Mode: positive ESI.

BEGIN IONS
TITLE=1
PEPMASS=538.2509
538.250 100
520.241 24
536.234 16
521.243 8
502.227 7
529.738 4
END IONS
Neutral losses: H2O to 520.241, 2 H2O to 502.227. Ranked ion formulas (unconfirmed): C23H40NO13+ (score 0.62, explains 88%). If right, neutral C23H39NO13, [M+H]+. If C23H40NO13+: fragment formulas: 520.241 C23H38NO12+, 502.227 C23H36NO11+. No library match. Observed at 5.8 min.

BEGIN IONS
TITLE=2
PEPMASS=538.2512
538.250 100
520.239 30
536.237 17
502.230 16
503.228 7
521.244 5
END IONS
Neutral losses: H2O to 520.239, 2 H2O to 502.230. No confident formula. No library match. Observed at 5.9 min.

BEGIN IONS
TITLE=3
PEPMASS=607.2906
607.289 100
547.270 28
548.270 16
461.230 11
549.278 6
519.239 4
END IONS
Best ion formula, uncertain: C33H44NaO9+. Estimated probability 0.81. Observed at 10.8 min.
Annotated peaks: 461.230 C27H34NaO5+ | 607.289 C33H44NaO9+ (precursor)
Possible structures for C33H44O9 [M+Na]+ (probability): CC(=O)OC1CC2(C)C(CCC3C4(C)C=CC(=O)C(C)C4C(OC(C)=O)C(=O)C32C)C1=C1CCC(C(C)(C)O)OC1=O: 22% | not listed: 78%

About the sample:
Study organism: Homo sapiens
Acquired on: maXis
Preparation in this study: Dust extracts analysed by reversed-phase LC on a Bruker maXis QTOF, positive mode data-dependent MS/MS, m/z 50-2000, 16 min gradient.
Title: Mattress Dust
Tags: asthma
MassIVE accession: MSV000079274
